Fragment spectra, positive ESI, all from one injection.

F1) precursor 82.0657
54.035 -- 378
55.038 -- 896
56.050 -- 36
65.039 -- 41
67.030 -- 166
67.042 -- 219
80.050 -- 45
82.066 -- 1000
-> Ion C5H8N+, likely [M+H]+ of C5H7N; structure open. tR 10.1 min.

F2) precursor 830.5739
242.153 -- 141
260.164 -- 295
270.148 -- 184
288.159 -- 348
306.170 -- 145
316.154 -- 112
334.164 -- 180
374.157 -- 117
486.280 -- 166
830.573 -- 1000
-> No annotation. tR 10.1 min.

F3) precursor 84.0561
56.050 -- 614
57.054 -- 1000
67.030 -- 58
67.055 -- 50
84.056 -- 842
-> Low-mass fragments fit 67.055 C5H7+, 67.030 C3H3N2+, 56.050 C3H6N+. tR 10.4 min.

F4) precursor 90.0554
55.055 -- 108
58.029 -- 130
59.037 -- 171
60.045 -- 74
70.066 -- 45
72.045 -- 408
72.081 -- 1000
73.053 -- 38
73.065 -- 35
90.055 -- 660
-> Ion formula probably C3H8NO2+. tR 10.3 min.

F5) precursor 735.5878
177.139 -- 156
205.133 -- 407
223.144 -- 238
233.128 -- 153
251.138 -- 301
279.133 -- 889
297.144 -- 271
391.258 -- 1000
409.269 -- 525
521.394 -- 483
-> Candidate ion formulas, none certain: C43H79N2O7+ 0.52. Assuming C43H79N2O7+: peaks explained: 521.394 C30H53N2O5+, 409.269 C22H37N2O5+, 391.258 C22H35N2O4+, 279.133 C14H19N2O4+, 233.128 C13H17N2O2+, 223.144 C12H19N2O2+, 205.133 C12H17N2O+, 177.139 C11H17N2+. tR 10.5 min.

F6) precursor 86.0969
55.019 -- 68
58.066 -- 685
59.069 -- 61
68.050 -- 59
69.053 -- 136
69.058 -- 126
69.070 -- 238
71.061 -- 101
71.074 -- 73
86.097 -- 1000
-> Ion C5H12N+, likely [M+H]+ of C5H11N; structure open. Confidence 0.78. tR 10.5 min.
Assigned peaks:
  86.097 precursor
  69.070 C5H9+ (NH3 lost)
  58.066 C3H8N+ (C2H4 lost)

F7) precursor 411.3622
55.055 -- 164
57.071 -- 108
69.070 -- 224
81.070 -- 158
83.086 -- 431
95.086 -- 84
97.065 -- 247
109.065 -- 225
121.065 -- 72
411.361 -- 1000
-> Tentatively Stigmasta-4,22-dien-3-one, CCC(C=CC(C)C1CCC2C3CCC4=CC(=O)CCC4(C)C3CCC12C)C(C)C (C29H46O, [M+H]+). Likely class: Steroids and steroid derivatives. Confidence 0.56. tR 10.5 min.
Ranked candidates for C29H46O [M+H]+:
  56% Stigmasta-4,22-dien-3-one, CCC(C=CC(C)C1CCC2C3CCC4=CC(=O)CCC4(C)C3CCC12C)C(C)C
  44% none of these
Assigned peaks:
  411.361 precursor
  121.065 C8H9O+
  109.065 C7H9O+
  97.065 C6H9O+
  95.086 C7H11+
  83.086 C6H11+
  81.070 C6H9+
  69.070 C5H9+
  57.071 C4H9+
  55.055 C4H7+

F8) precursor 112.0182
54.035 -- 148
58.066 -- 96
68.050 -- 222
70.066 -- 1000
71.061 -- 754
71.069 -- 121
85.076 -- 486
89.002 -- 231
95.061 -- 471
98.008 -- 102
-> Not annotated. tR 10.3 min.

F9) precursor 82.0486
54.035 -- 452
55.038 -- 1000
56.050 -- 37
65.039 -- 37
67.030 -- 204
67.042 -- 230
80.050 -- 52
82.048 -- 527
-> Precursor loses HCN to 55.038. tR 10.3 min.

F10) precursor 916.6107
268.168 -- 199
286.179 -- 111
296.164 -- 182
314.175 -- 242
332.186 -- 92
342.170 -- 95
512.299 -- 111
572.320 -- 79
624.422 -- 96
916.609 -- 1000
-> No annotation. tR 10.1 min.

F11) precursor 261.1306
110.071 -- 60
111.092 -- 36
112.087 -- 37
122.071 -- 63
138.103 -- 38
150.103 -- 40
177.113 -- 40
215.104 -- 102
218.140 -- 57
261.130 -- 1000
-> Low-mass fragments fit 150.103 C8H12N3+, 138.103 C7H12N3+, 122.071 C6H8N3+, 110.071 C5H8N3+. tR 10.2 min.

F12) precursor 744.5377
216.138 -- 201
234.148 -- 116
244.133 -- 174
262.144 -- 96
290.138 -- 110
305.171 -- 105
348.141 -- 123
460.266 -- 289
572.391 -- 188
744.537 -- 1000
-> Unassigned. tR 10.2 min.

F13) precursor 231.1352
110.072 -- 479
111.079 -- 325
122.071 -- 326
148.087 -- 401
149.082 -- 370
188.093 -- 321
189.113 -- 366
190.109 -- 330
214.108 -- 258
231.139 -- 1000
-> Candidate ion formulas, none certain: C11H15N6+ 0.75. Assuming C11H15N6+: main product ions: 214.108 C11H12N5+, 190.109 C9H12N5+, 189.113 C10H13N4+, 188.093 C9H10N5+, 149.082 C7H9N4+, 148.087 C8H10N3+, 122.071 C6H8N3+, 110.072 C5H8N3+. Precursor loses NH3 to 214.108. tR 10.3 min.

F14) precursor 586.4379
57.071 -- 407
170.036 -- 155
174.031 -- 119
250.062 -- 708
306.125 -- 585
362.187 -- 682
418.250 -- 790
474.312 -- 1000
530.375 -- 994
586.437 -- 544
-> Ion C36H61NO3P+, likely [M+H]+ of C36H60NO3P; structure open. Likely class: Benzene and substituted derivatives. Confidence 0.80. tR 10.5 min.
Ranked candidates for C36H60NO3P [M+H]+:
  11% CCCCN(CCCC)P(=O)(Oc1ccc(C(C)(C)C)cc1C(C)(C)C)Oc1ccc(C(C)(C)C)cc1C(C)(C)C (in silico)
  3% CC(C)(C)c1cc(C(C)(C)C)c(OP(N)(=O)Oc2c(C(C)(C)C)cc(C(C)(C)C)cc2C(C)(C)C)c(C(C)(C)C)c1 (in silico)
  86% none of these
Assigned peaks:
  586.437 precursor
  530.375 C32H53NO3P+ (C4H8 lost)
  474.312 C28H45NO3P+ (C8H16 lost)
  418.250 C24H37NO3P+ (C12H24 lost)
  362.187 C20H29NO3P+
  306.125 C16H21NO3P+
  250.062 C12H13NO3P+
  174.031 C6H9NO3P+
  57.071 C4H9+

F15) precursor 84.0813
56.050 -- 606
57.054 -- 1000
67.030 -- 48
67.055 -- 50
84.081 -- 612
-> Ion C5H10N+, likely [M+H]+ of C5H9N; structure open. tR 10.2 min.

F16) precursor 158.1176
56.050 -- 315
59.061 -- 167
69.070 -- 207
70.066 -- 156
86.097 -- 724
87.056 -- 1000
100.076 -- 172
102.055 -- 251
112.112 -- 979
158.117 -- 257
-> Ion C8H16NO2+, likely [M+H]+ of C8H15NO2; structure open. Confidence 0.85. tR 10.3 min.
Ranked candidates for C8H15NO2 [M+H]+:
  13% 2-(ethenylamino)-4-methylpentanoic acid, C=CNC(CC(C)C)C(=O)O
  4% 2-methyl-4-(2-methylpropyl)-1,3-oxazolidin-5-one, CC(C)CC1NC(C)OC1=O
  83% none of these
Assigned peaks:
  158.117 precursor
  112.112 C7H14N+ (CH2O2 lost)
  102.055 C4H8NO2+ (C4H8 lost)
  100.076 C5H10NO+ (C3H6O lost)
  86.097 C5H12N+ (C3H4O2 lost)
  70.066 C4H8N+ (C4H8O2 lost)
  69.070 C5H9+ (C3H7NO2 lost)
  56.050 C3H6N+ (C5H10O2 lost)

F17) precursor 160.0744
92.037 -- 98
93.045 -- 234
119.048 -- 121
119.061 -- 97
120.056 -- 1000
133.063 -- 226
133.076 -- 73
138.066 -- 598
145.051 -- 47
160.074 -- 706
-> Precursor loses HCN to 133.063. Low-mass fragments fit 120.056 C6H6N3+, 119.061 C7H7N2+, 93.045 C5H5N2+. tR 10.2 min.

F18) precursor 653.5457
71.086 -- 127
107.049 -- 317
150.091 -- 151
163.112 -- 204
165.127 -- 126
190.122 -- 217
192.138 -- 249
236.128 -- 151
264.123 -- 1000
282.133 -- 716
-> Candidate ion formulas, none certain: C38H73N2O6+ 0.40. Low-mass fragments fit 107.049 C7H7O+, 71.086 C5H11+. tR 10.3 min.

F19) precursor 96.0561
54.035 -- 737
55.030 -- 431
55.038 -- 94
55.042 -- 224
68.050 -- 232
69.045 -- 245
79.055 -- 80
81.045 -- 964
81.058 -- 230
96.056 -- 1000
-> Ion formula probably C4H6N3+. Confidence 0.70. tR 10.1 min.
Ranked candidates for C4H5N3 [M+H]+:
  14% 2-aminopyrimidine, Nc1ncccn1
  86% none of these
Assigned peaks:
  96.056 precursor
  69.045 C3H5N2+ (HCN lost)
  55.030 C2H3N2+ (C2H3N lost)
  54.035 C3H4N+ (CH2N2 lost)

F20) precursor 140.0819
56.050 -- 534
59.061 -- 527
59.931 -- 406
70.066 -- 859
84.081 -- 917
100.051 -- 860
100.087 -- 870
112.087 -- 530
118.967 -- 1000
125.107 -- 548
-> Ion formula probably C6H10N3O+. Confidence 0.81. tR 10.2 min.
Assigned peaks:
  112.087 C5H10N3+ (CO lost)
  100.051 C3H6N3O+ (C3H4 lost)
  84.081 C5H10N+ (CN2O lost)
  70.066 C4H8N+ (C2H2N2O lost)
  59.061 C2H7N2+ (C4H3NO lost)
  56.050 C3H6N+ (C3H4N2O lost)

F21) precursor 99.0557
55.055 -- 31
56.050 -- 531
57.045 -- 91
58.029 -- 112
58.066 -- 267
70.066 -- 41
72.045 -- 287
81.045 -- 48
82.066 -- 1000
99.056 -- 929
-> Ion C4H7N2O+, likely [M+H]+ of C4H6N2O; structure open. tR 10.3 min.

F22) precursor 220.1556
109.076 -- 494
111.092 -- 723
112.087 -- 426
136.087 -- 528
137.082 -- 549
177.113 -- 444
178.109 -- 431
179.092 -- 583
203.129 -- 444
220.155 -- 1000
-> Ion formula probably C11H18N5+. Confidence 0.52. tR 10.4 min.
Assigned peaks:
  220.155 precursor
  178.109 C8H12N5+ (C3H6 lost)
  137.082 C6H9N4+ (C5H9N lost)
  136.087 C7H10N3+ (C4H8N2 lost)
  112.087 C5H10N3+ (C6H8N2 lost)
  111.092 C6H11N2+ (C5H7N3 lost)
  109.076 C6H9N2+ (C5H9N3 lost)

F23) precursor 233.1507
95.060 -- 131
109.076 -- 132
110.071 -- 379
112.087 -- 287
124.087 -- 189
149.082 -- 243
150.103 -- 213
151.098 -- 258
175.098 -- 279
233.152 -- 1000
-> Ion C11H17N6+, likely [M+H]+ of C11H16N6; structure open. A better scan would help confirm this. Confidence 0.79. tR 10.5 min.
Assigned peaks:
  233.152 precursor
  175.098 C9H11N4+ (C2H6N2 lost)
  151.098 C7H11N4+ (C4H6N2 lost)
  150.103 C8H12N3+ (C3H5N3 lost)
  149.082 C7H9N4+ (C4H8N2 lost)
  124.087 C6H10N3+ (C5H7N3 lost)
  112.087 C5H10N3+ (C6H7N3 lost)
  110.071 C5H8N3+ (C6H9N3 lost)
  109.076 C6H9N2+ (C5H8N4 lost)
  95.060 C5H7N2+ (C6H10N4 lost)

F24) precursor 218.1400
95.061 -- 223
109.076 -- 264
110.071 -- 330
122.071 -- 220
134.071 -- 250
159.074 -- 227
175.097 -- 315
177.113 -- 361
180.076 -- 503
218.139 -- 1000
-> Composition C11H16N5+; not identified further. A better scan would help confirm this. Confidence 0.93. tR 10.2 min.
Assigned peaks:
  218.139 precursor
  175.097 C9H11N4+ (C2H5N lost)
  134.071 C7H8N3+ (C4H8N2 lost)
  122.071 C6H8N3+ (C5H8N2 lost)
  110.071 C5H8N3+ (C6H8N2 lost)
  109.076 C6H9N2+ (C5H7N3 lost)
  95.061 C5H7N2+ (C6H9N3 lost)

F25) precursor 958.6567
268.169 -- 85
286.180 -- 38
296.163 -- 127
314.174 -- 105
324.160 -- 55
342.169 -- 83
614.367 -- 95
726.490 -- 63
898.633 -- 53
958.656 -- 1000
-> Unknown. tR 10.6 min.

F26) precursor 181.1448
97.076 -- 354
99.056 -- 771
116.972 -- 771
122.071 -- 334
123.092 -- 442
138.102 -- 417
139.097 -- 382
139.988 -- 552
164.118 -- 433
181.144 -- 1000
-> Ion formula probably C9H17N4+. Confidence 0.68. tR 10.3 min.
Assigned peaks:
  181.144 precursor
  164.118 C9H14N3+ (NH3 lost)
  139.097 C6H11N4+ (C3H6 lost)
  138.102 C7H12N3+ (C2H5N lost)
  123.092 C7H11N2+ (C2H6N2 lost)
  122.071 C6H8N3+ (C3H9N lost)
  97.076 C5H9N2+ (C4H8N2 lost)

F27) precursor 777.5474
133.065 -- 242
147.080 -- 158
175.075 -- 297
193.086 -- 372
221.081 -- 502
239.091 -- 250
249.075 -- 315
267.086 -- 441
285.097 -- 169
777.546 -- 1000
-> Unassigned. tR 10.6 min.

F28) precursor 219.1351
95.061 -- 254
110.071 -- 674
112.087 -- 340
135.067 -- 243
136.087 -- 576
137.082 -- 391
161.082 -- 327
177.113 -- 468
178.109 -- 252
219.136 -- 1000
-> Ion formula probably C10H15N6+. Confidence 0.74. tR 10.4 min.
Assigned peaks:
  219.136 precursor
  178.109 C8H12N5+ (C2H3N lost)
  161.082 C8H9N4+ (C2H6N2 lost)
  137.082 C6H9N4+ (C4H6N2 lost)
  136.087 C7H10N3+ (C3H5N3 lost)
  135.067 C6H7N4+ (C4H8N2 lost)
  112.087 C5H10N3+ (C5H5N3 lost)
  110.071 C5H8N3+ (C5H7N3 lost)
  95.061 C5H7N2+ (C5H8N4 lost)

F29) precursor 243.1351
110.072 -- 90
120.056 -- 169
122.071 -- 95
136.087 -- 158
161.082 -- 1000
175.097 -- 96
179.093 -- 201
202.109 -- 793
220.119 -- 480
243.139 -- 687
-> Low-mass fragments fit 136.087 C7H10N3+, 122.071 C6H8N3+, 120.056 C6H6N3+, 110.072 C5H8N3+. tR 10.3 min.

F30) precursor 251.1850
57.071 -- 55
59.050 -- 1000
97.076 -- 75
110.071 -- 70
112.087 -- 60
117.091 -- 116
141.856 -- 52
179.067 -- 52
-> Tentatively Tetrapropylene glycol, CC(O)COC(C)COC(C)COC(C)CO (C12H26O5, [M+H]+). Likely class: Organooxygen compounds. Confidence 0.51. tR 10.3 min.
Ranked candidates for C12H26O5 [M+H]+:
  51% Tetrapropylene glycol, CC(O)COC(C)COC(C)COC(C)CO
  7% CC(O)COCC(C)OC(C)COCC(C)O
  6% 1-[2-[2-(2-hydroxypropoxy)propoxy]propoxy]propan-2-ol, CC(O)COCC(C)OCC(C)OCC(C)O
  4% 3-[3-[3-(3-hydroxypropoxy)propoxy]propoxy]propan-1-ol, OCCCOCCCOCCCOCCCO
  32% none of these
Assigned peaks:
  117.091 C6H13O2+ (C6H14O3 lost)
  59.050 C3H7O+ (C9H20O4 lost)
  57.071 C4H9+ (C8H18O5 lost)

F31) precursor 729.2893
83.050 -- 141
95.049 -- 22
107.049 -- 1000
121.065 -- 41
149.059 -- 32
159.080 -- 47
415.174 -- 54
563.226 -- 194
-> Tentatively O=C(CCc1ccc(O)cc1)OCC(COC(=O)CCc1ccc(O)cc1)(COC(=O)CCc1ccc(O)cc1)COC(=O)CCc1ccc(O)cc1 (C41H44O12, [M+H]+). Confidence 0.69. tR 10.5 min.
Ranked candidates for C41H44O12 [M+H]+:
  69% O=C(CCc1ccc(O)cc1)OCC(COC(=O)CCc1ccc(O)cc1)(COC(=O)CCc1ccc(O)cc1)COC(=O)CCc1ccc(O)cc1
  31% none of these
Assigned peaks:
  563.226 C32H35O9+ (C9H10O3 lost)
  415.174 C23H27O7+
  121.065 C8H9O+
  107.049 C7H7O+
  83.050 C5H7O+

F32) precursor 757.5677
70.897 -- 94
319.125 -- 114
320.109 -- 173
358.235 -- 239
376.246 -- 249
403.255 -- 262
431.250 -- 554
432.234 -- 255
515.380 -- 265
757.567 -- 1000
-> Candidate ion formulas, none certain: C40H77N4O9+ 0.30. tR 10.6 min.

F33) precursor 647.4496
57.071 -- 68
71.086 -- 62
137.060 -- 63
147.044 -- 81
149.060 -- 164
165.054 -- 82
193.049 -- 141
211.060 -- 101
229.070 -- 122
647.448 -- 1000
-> Ion formula probably C36H64NaO8+. Another ion of the same compound would help confirm this. Confidence 0.72. tR 10.1 min.
Assigned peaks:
  647.448 precursor
  211.060 C10H11O5+
  193.049 C10H9O4+
  165.054 C9H9O3+
  149.060 C9H9O2+
  147.044 C9H7O2+
  137.060 C8H9O2+
  71.086 C5H11+
  57.071 C4H9+

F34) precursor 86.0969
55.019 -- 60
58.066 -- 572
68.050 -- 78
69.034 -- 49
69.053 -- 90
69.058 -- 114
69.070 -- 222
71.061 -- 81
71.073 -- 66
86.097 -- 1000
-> Ion C5H12N+, likely [M+H]+ of C5H11N; structure open. Confidence 0.78. tR 10.2 min.
Ranked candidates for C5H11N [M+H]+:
  6% pentan-3-imine, CCC(=N)CC
  4% pentan-2-imine, CCCC(C)=N
  90% none of these
Assigned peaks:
  86.097 precursor
  69.070 C5H9+ (NH3 lost)
  58.066 C3H8N+ (C2H4 lost)

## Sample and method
Acquired on: Q Exactive Plus
Method: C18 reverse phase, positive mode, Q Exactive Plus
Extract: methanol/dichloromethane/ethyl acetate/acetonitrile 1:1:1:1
Setting: city: Knoxville
State: TN
Material: backyard soil
Study: Universtiy of Oklahoma USA soils 2019
